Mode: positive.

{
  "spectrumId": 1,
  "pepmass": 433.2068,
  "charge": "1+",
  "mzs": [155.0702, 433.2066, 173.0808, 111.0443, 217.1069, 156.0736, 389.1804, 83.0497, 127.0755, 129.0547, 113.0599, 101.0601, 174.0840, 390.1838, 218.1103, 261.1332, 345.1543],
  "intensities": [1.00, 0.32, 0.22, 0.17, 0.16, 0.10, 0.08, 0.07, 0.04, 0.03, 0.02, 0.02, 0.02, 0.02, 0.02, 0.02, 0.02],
  "assignment": ["", "C20H33O10+ precursor", "", "C6H7O2+", "C10H17O5+", "", "C18H29O9+", "C5H7O+", "C7H11O2+", "", "", "", "", "", "", "", ""]
}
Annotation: Tentatively 1,4,7,14,17,20-hexaoxacyclohexacosane-8,13,21,26-tetrone, O=C1CCCCC(=O)OCCOCCOC(=O)CCCCC(=O)OCCOCCO1 (C20H32O10, [M+H]+). Class: Carboxylic acids and derivatives. It comes off at 5.6 min.
Chance of each structure for C20H32O10 [M+H]+: 1,4,7,14,17,20-hexaoxacyclohexacosane-8,13,21,26-tetrone, O=C1CCCCC(=O)OCCOCCOC(=O)CCCCC(=O)OCCOCCO1: 0.67 | something else: 0.33

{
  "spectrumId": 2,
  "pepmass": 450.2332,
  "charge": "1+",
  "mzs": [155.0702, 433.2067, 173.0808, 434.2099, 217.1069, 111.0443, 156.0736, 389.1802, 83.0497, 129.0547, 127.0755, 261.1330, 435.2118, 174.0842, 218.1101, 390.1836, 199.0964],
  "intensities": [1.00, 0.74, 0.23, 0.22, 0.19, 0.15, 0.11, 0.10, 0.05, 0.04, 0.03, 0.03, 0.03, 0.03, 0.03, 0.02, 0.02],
  "assignment": ["", "C20H33O10+", "", "", "C10H17O5+", "C6H7O2+", "", "C18H29O9+", "C5H7O+", "C6H9O3+", "", "", "", "", "", "", ""]
}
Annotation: [M+NH4]+ of C20H32O10, probably 1,4,7,14,17,20-hexaoxacyclohexacosane-8,13,21,26-tetrone, O=C1CCCCC(=O)OCCOCCOC(=O)CCCCC(=O)OCCOCCO1. Class: Carboxylic acids and derivatives. It comes off at 5.3 min.
Chance of each structure for C20H32O10 [M+NH4]+: 1,4,7,14,17,20-hexaoxacyclohexacosane-8,13,21,26-tetrone, O=C1CCCCC(=O)OCCOCCOC(=O)CCCCC(=O)OCCOCCO1: 0.74 | something else: 0.26

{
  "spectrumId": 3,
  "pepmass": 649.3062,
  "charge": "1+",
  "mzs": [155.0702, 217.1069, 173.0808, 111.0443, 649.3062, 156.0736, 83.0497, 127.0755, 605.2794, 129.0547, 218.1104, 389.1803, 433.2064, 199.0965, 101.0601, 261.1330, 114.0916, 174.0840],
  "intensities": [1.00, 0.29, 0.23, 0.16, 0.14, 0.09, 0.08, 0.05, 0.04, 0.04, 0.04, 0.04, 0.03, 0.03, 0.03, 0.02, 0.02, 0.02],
  "assignment": ["", "C10H17O5+", "", "C6H7O2+", "C30H49O15+ precursor", "", "C5H7O+", "C7H11O2+", "", "", "", "", "", "", "", "", "", ""]
}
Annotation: Tentative composition C30H49O15+. It comes off at 5.5 min.
Chance of each structure for C30H48O15 [M+H]+: O=C1CCCCC(=O)OCCOCCOC(=O)CCCCC(=O)OCCOCCOC(=O)CCCCC(=O)OCCOCCO1 (in silico): 0.22 | something else: 0.78

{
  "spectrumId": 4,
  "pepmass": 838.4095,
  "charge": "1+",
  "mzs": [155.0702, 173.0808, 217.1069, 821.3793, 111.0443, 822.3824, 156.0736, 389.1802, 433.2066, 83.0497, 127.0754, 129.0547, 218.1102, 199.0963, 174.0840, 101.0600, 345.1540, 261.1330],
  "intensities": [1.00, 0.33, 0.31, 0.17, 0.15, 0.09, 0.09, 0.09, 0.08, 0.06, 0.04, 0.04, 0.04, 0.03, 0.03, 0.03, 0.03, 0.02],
  "assignment": ["", "", "C10H17O5+", "C38H61O19+", "C6H7O2+", "C37H60NO19+", "", "C18H29O9+", "", "C5H7O+", "C7H11O2+", "C6H9O3+", "", "", "", "", "", ""]
}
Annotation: Ion C38H64NO19+, likely [M+NH4]+ of C38H60O19; structure open. It comes off at 5.5 min.

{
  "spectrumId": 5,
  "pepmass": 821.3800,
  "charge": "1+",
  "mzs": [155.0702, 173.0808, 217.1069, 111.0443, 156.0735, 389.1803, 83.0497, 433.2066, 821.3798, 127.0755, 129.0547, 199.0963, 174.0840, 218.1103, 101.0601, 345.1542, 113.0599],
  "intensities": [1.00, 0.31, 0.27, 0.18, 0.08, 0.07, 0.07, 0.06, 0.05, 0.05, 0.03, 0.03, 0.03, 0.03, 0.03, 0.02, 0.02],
  "assignment": ["", "", "C10H17O5+", "C6H7O2+", "", "C18H29O9+", "C5H7O+", "", "C38H61O19+ precursor", "C7H11O2+", "", "", "", "", "", "", ""]
}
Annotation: Tentative composition C38H61O19+. It comes off at 5.4 min.
Chance of each structure for C38H60O19 [M+H]+: O=C1CCCCC(=O)OCCOCCOC(=O)CCCCC(=O)OCCOC(=O)CCCCC(=O)OCCOCCOC(=O)CCCCC(=O)OCCOCCO1 (in silico): 0.18 | something else: 0.82

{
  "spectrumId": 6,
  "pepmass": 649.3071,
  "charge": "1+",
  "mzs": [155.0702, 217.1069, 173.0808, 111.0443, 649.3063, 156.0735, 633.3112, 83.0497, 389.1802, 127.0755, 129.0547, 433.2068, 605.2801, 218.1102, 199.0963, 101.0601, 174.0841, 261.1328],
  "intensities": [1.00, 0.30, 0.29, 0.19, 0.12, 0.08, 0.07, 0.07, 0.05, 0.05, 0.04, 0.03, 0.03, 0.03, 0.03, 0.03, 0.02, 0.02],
  "assignment": ["", "C10H17O5+", "", "C6H7O2+", "C30H49O15+ precursor", "", "", "C5H7O+", "C18H29O9+", "C7H11O2+", "C6H9O3+", "", "", "", "", "", "", ""]
}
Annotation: Tentative composition C30H49O15+. It comes off at 5.4 min.
Chance of each structure for C30H48O15 [M+H]+: O=C1CCCCC(=O)OCCOCCOC(=O)CCCCC(=O)OCCOCCOC(=O)CCCCC(=O)OCCOCCO1 (in silico): 0.22 | something else: 0.78

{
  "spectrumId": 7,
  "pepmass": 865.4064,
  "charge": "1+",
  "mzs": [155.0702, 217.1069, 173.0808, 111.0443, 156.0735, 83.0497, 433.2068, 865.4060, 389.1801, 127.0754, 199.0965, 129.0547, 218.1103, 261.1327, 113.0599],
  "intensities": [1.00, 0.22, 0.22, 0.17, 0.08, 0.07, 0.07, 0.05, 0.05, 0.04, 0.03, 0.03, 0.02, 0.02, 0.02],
  "assignment": ["", "C10H17O5+", "", "C6H7O2+", "", "C5H7O+", "C20H33O10+", "C40H65O20+ precursor", "C18H29O9+", "C7H11O2+", "", "", "", "", ""]
}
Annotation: Tentative composition C40H65O20+. It comes off at 5.5 min.

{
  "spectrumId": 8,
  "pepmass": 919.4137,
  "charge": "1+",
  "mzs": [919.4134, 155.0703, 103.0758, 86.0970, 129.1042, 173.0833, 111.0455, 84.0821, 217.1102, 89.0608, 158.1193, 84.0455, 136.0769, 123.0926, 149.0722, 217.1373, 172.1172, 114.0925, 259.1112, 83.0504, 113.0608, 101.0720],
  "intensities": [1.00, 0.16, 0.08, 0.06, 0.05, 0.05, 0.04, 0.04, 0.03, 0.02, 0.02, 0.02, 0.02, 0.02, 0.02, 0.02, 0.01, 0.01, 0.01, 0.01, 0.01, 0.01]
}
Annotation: Small ions: 158.1193 C8H16NO2+, 129.1042 C6H13N2O+, 123.0926 C7H11N2+, 101.0720 C4H9N2O+, 89.0608 C4H9O2+, 86.0970 C5H12N+, 84.0821 C5H10N+, 84.0455 C4H6NO+. It comes off at 5.3 min.

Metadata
Species: Homo sapiens
Acquired on: Q Exactive
Preparation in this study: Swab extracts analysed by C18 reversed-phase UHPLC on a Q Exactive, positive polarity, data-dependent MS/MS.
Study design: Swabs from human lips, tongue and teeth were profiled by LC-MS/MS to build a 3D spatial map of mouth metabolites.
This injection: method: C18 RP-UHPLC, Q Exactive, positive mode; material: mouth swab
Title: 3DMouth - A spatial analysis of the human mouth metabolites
Keywords: Human, Swab, Mouth, Teeth
MassIVE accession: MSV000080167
